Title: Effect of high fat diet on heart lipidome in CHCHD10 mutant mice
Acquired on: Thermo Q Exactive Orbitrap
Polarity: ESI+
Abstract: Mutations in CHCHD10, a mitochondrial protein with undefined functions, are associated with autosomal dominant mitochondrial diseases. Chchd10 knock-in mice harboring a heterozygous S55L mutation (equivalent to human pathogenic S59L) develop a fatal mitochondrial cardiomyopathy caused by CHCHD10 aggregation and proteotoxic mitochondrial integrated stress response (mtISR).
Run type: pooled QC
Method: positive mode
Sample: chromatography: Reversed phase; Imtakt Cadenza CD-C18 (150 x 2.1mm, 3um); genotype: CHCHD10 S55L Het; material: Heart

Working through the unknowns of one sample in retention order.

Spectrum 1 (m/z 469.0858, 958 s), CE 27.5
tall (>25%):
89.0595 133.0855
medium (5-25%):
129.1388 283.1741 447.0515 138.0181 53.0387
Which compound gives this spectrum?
By mass alone: 133.0855 C6H13O3+, 129.1388 C7H17N2+, 89.0595 C4H9O2+, 53.0387 C4H5+.

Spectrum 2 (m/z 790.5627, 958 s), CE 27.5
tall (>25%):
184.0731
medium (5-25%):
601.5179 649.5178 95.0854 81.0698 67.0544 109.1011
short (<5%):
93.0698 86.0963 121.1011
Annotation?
By mass alone: 109.1011 C8H13+, 95.0854 C7H11+, 81.0698 C6H9+, 67.0544 C5H7+. The spectrum may be mixed.

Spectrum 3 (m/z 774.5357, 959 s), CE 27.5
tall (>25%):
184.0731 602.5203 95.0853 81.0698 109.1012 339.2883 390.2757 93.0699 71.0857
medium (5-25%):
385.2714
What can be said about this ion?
By mass alone: 109.1012 C8H13+, 95.0853 C7H11+, 93.0699 C7H9+, 81.0698 C6H9+, 71.0857 C5H11+.

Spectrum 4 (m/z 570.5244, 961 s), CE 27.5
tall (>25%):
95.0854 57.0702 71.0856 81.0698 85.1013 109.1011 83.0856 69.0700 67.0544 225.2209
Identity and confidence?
Formula candidates: C38H68NO2+, score 0.78. Assuming C38H68NO2+: main product ions: 225.2209 C15H29O+, 109.1011 C8H13+, 95.0854 C7H11+, 85.1013 C6H13+, 83.0856 C6H11+, 81.0698 C6H9+, 71.0856 C5H11+, 69.0700 C5H9+, 67.0544 C5H7+, 57.0702 C4H9+. The spectrum may be mixed.

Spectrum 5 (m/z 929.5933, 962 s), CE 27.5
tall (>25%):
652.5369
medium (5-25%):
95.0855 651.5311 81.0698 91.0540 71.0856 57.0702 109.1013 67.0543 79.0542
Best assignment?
Best ion formula, uncertain: C49H87NO13P+. What was isolated is the M+1 isotope of that ion.

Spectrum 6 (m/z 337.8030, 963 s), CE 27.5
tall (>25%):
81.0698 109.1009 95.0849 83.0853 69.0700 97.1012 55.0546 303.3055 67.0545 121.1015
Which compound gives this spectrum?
By mass alone: 121.1015 C9H13+, 109.1009 C8H13+, 97.1012 C7H13+, 95.0849 C7H11+, 83.0853 C6H11+, 81.0698 C6H9+, 69.0700 C5H9+, 67.0545 C5H7+, 55.0546 C4H7+.

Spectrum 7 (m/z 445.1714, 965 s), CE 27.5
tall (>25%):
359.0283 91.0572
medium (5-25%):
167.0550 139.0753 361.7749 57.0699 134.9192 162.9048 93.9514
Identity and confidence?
By mass alone: 139.0753 C8H11O2+, 57.0699 C4H9+.

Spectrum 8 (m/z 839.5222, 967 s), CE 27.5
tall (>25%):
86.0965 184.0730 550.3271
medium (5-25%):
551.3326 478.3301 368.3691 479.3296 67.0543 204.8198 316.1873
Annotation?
By mass alone: 86.0965 C5H12N+, 67.0543 C5H7+.

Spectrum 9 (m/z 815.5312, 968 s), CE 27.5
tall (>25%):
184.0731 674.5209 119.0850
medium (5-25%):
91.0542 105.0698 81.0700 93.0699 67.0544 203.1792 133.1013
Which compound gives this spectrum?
By mass alone: 133.1013 C10H13+, 119.0850 C9H11+, 105.0698 C8H9+, 93.0699 C7H9+, 91.0542 C7H7+, 81.0700 C6H9+, 67.0544 C5H7+.

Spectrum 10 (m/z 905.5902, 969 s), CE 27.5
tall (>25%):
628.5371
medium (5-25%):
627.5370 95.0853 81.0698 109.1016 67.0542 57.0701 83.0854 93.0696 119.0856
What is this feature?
Best ion formula, uncertain: C47H87NO13P+. What was isolated is the M+1 isotope of that ion.

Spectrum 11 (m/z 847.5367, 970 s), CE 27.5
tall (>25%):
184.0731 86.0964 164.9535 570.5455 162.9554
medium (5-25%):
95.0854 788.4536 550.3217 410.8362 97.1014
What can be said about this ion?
By mass alone: 97.1014 C7H13+, 95.0854 C7H11+, 86.0964 C5H12N+.

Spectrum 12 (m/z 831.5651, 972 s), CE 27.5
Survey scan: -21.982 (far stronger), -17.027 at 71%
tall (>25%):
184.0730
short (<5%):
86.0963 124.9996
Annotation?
Best ion formula, uncertain: C47H80N2O8P+. This ion alone may not settle the call.
Fragment ions: 86.0963 C5H12N+

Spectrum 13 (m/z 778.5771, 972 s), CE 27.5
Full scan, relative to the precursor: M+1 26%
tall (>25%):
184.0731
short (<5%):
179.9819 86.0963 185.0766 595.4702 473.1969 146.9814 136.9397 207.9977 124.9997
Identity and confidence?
Best ion formula, uncertain: C45H81NO7P+.

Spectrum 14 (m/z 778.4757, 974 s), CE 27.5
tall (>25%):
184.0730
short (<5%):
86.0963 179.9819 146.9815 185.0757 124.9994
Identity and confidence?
Probably PE 36:4, C41H74NO8P, as [M+K]+. This ion alone may not settle the call. The spectrum may be mixed.
Fragment ions: 86.0963 C5H12N+

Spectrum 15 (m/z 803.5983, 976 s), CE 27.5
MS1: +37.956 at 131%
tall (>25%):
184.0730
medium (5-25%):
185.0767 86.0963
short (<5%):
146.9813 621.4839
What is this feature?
Probably PC 36:2;O, C44H84NO9P, as [M+H]+. What was isolated is the M+1 isotope of that ion.

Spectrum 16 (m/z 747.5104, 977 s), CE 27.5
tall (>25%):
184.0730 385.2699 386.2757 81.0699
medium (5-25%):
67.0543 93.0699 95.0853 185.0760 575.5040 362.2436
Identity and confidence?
By mass alone: 95.0853 C7H11+, 93.0699 C7H9+, 81.0699 C6H9+, 67.0543 C5H7+.

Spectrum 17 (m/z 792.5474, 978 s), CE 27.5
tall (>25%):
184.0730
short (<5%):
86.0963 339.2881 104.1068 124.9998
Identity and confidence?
Best ion formula, uncertain: C43H80NNaO8P+. Class: Glycerophospholipids. This ion alone may not settle the call. The spectrum may be mixed.

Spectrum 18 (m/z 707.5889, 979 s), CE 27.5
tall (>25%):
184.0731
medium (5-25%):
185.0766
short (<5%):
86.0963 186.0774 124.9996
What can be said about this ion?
Formula candidates: C40H80N2NaO6+, score 0.19. The spectrum may be mixed.

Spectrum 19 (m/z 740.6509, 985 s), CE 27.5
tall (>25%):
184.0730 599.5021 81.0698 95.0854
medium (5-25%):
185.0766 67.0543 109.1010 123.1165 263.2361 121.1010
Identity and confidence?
By mass alone: 123.1165 C9H15+, 121.1010 C9H13+, 109.1010 C8H13+, 95.0854 C7H11+, 81.0698 C6H9+, 67.0543 C5H7+. The spectrum may be mixed.

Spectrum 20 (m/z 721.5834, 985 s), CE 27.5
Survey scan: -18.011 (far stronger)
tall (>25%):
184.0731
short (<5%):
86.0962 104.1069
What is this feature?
C39H82N2O7P+; most likely C39H81N2O7P as [M+H]+. No structure assigned.

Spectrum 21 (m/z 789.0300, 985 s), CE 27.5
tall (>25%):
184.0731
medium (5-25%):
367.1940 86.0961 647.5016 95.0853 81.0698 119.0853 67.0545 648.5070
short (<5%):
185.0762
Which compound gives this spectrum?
By mass alone: 119.0853 C9H11+, 95.0853 C7H11+, 86.0961 C5H12N+, 81.0698 C6H9+, 67.0545 C5H7+.

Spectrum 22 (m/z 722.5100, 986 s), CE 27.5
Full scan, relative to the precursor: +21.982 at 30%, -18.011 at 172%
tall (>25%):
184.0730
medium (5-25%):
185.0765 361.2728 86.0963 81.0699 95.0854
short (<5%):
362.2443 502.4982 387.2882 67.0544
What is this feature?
Best ion formula, uncertain: C41H73NO7P+. Class: Glycerophospholipids.
Fragment ions: 67.0544 C5H7+; 81.0699 C6H9+; 86.0963 C5H12N+; 95.0854 C7H11+; 361.2728 C23H37O3+; 362.2443 C18H37NO4P+; 387.2882 C25H39O3+; 502.4982 C34H64NO+

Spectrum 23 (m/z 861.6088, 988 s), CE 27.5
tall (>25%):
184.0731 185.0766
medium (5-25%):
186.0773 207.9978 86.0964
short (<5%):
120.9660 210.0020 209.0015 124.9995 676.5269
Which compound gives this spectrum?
Best ion formula, uncertain: C49H86N2O8P+. This ion alone may not settle the call.
Fragment ions: 86.0964 C5H12N+

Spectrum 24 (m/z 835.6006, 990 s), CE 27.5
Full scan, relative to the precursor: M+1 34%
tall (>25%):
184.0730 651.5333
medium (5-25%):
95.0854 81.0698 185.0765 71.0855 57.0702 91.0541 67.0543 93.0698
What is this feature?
By mass alone: 95.0854 C7H11+, 93.0698 C7H9+, 91.0541 C7H7+, 81.0698 C6H9+, 71.0855 C5H11+, 67.0543 C5H7+, 57.0702 C4H9+.

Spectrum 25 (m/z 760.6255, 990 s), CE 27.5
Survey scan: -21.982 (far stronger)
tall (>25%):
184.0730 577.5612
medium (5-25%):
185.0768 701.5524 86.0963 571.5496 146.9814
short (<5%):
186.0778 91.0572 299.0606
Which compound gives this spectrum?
Losses from the precursor: C3H9N to 701.5524. By mass alone: 86.0963 C5H12N+.

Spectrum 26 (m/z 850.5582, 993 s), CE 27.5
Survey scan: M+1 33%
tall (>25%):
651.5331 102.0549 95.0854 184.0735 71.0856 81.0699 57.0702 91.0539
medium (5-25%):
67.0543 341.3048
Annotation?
C47H81NO10P+; most likely C47H80NO10P as [M+H]+. No structure assigned. Class: Glycerophospholipids.
Candidates for C47H80NO10P [M+H]+, with the chance of each: CCC=CCC=CCC=CCC=CCC=CCC=CCCC(=O)OC(COC(=O)CCCCCCCCCCCCCCCCC)COP(=O)(O)OCCNCC(=O)O 0.45; none of these 0.55
Fragment ions: 57.0702 C4H9+; 67.0543 C5H7+; 71.0856 C5H11+; 81.0699 C6H9+; 91.0539 C7H7+; 95.0854 C7H11+; 102.0549 C4H8NO2+; 341.3048 C21H41O3+

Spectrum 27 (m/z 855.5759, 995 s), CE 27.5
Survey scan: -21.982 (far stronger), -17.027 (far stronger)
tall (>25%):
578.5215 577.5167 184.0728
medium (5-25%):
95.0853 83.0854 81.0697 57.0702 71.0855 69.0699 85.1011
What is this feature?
The ion is C43H85NO13P+. Class: Glycerophospholipids. What was isolated is the M+1 isotope of that ion.

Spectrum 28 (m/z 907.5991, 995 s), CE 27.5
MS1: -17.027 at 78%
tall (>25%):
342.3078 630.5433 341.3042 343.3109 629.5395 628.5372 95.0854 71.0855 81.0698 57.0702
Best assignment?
By mass alone: 95.0854 C7H11+, 81.0698 C6H9+, 71.0855 C5H11+, 57.0702 C4H9+.

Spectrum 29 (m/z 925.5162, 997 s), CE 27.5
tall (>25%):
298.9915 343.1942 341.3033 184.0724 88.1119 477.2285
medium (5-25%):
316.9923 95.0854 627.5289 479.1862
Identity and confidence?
By mass alone: 95.0854 C7H11+, 88.1119 C5H14N+.

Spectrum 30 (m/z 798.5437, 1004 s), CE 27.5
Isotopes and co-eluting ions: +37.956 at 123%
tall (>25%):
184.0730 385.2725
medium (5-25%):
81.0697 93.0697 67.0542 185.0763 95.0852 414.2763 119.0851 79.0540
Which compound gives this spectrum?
By mass alone: 119.0851 C9H11+, 95.0852 C7H11+, 93.0697 C7H9+, 81.0697 C6H9+, 79.0540 C6H7+, 67.0542 C5H7+.
